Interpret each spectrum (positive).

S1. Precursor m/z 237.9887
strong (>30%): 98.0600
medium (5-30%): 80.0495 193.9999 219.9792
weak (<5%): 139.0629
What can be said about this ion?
Neutral losses: H2O to 219.9792, CO2 to 193.9999. Eluted at 442 s.

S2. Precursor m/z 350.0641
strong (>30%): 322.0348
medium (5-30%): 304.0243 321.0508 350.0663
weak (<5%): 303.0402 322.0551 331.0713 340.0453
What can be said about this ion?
Neutral losses: C2H4 to 322.0348, C2H6O to 304.0243. Eluted at 451 s.

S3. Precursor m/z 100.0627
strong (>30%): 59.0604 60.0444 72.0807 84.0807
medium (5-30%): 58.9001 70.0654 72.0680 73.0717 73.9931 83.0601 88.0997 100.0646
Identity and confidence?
Neutral losses: CO to 72.0680. Low-mass fragments fit 83.0601 C4H7N2+, 70.0654 C4H8N+, 60.0444 C2H6NO+, 59.0604 C2H7N2+. Eluted at 455 s.

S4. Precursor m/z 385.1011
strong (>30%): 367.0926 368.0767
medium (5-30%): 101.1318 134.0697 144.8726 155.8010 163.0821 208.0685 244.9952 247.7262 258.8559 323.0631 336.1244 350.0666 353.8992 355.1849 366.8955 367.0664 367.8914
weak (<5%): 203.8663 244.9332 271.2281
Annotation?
Neutral losses: NH3 to 368.0767, H2O to 367.0926. Ranked ion formulas (unconfirmed): C19H17N2O7+ 0.70. Top candidate: [M+H]+ of C19H16N2O7. If C19H17N2O7+: main product ions: 368.0767 C19H14NO7+, 367.0926 C19H15N2O6+, 350.0666 C19H12NO6+. Eluted at 469 s.

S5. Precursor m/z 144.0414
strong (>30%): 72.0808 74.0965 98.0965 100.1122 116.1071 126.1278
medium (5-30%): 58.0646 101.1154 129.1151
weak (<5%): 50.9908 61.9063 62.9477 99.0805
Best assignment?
Unknown. Eluted at 490 s.

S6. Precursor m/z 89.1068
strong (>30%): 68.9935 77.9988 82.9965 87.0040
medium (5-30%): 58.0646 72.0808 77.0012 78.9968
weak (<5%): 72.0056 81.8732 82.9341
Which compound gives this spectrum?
Ion C4H13N2+, likely [M+H]+ of C4H12N2; structure open. Much of the strong signal is not assigned to this ion. Eluted at 491 s.

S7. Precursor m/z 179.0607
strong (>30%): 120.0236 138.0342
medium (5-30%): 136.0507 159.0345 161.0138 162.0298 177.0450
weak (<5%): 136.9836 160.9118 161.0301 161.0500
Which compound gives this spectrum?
Ranked ion formulas (unconfirmed): C4H11N4O2S+ 0.28. Eluted at 495 s.

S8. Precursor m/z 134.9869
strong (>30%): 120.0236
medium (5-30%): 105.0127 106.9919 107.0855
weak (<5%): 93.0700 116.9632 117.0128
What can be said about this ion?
Neutral losses: CO to 106.9919. Eluted at 526 s.

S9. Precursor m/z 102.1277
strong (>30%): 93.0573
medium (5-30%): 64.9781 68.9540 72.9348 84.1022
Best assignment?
Best ion formula, uncertain: C6H16N+. Much of the strong signal is not assigned to this ion. Eluted at 541 s.

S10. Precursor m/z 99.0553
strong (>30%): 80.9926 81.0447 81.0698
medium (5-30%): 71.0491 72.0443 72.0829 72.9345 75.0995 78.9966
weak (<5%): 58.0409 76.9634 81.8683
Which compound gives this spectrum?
Ion C4H7N2O+, likely [M+H]+ of C4H6N2O; structure open. Much of the strong signal is not assigned to this ion. Eluted at 553 s.

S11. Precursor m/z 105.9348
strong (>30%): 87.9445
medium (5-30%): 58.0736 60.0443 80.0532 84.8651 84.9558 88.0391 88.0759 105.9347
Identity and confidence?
No annotation. Eluted at 592 s.

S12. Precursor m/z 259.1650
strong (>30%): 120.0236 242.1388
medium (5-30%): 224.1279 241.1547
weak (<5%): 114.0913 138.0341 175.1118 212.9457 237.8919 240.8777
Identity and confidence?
Ion C12H23N2O4+, likely [M+H]+ of C12H22N2O4; structure open. Eluted at 622 s.
Ranked candidates for C12H22N2O4 [M+H]+: NC(=O)CCCCC(=O)NCCCCCC(=O)O (in silico): 0.12; other: 0.88
Annotated peaks: m/z 224.1279 C12H18NO3+ (H2O + NH3 lost); m/z 241.1547 C12H21N2O3+ (H2O lost); m/z 242.1388 C12H20NO4+ (NH3 lost)

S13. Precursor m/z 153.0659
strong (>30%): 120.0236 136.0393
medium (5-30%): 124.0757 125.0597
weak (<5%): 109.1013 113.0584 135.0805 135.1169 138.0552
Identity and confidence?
Best ion formula, uncertain: C7H9N2O2+. This ion alone may not settle the call. Eluted at 636 s.
Annotated peaks: m/z 136.0393 C7H6NO2+ (NH3 lost)

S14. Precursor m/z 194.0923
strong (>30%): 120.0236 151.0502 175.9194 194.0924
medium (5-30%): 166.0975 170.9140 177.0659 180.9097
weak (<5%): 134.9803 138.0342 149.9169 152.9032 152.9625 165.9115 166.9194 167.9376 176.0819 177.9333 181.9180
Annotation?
Best ion formula, uncertain: C9H12N3O2+. Eluted at 645 s.

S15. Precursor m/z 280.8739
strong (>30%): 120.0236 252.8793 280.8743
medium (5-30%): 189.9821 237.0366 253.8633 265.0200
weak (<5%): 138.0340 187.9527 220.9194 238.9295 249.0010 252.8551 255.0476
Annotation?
Neutral losses: HCN to 253.8633, CO to 252.8793. Eluted at 646 s.

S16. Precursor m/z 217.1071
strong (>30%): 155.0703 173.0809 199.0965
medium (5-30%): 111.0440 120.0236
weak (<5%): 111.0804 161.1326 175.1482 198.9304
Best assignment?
Best ion formula, uncertain: C10H17O5+. The call may need more than this one scan. Eluted at 680 s.
Ranked candidates: bis(2-hydroxyethyl) hexanedioate, O=C(CCCCC(=O)OCCO)OCCO as [M+H-H2O]+: 0.10; Lactone G (AA-DEG), O=C1CCCCC(=O)OCCOCCO1 as [M+H]+: 0.10; 6-[2-(2-hydroxyethoxy)ethoxy]-6-oxohexanoic acid, O=C(O)CCCCC(=O)OCCOCCO as [M+H-H2O]+: 0.07; other: 0.73
Annotated peaks: m/z 111.0440 C6H7O2+; m/z 111.0804 C7H11O+; m/z 155.0703 C8H11O3+ (C2H6O2 lost); m/z 173.0809 C8H13O4+ (C2H4O lost); m/z 199.0965 C10H15O4+ (H2O lost)

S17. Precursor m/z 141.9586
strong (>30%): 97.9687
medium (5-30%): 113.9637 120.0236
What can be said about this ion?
Likely inorganic or metal-containing ion. Eluted at 692 s.

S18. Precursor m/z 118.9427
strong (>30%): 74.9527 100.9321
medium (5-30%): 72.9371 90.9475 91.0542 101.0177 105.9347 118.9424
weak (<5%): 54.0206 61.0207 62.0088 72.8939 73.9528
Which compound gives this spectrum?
Likely inorganic or metal-containing ion. Eluted at 693 s.

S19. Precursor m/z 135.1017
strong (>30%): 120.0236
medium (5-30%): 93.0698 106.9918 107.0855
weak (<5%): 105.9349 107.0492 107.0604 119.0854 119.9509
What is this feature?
Unassigned. Eluted at 706 s.

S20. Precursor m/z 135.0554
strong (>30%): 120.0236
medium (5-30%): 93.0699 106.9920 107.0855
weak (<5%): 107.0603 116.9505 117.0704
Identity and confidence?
Ion C7H7N2O+, likely [M+H]+ of C7H6N2O; structure open. Much of the strong signal is not assigned to this ion. Eluted at 710 s.

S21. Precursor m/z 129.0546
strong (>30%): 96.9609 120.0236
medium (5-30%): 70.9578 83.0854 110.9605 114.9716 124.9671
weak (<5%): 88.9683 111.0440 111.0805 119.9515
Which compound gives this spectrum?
Best ion formula, uncertain: C6H9O3+. This ion alone may not settle the call. Much of the strong signal is not assigned to this ion. Eluted at 758 s.

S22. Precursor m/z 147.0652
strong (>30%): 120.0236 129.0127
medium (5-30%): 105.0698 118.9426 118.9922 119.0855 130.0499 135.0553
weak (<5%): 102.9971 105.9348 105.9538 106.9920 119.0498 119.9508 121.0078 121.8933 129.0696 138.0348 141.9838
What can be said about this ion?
Ion C6H11O4+, likely [M+H]+ of C6H10O4; structure open. Much of the strong signal is not assigned to this ion. Eluted at 762 s.

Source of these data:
Source given for the study: environmental samples
MS platform: LTQ Orbitrap Velos Pro
Setting: Alex Branch stream
Time: day 0
Material: stream water
Health: hydraulic fracturing impacted
Microcosm type: biotic
Treatment: DBNPA biocide
Project: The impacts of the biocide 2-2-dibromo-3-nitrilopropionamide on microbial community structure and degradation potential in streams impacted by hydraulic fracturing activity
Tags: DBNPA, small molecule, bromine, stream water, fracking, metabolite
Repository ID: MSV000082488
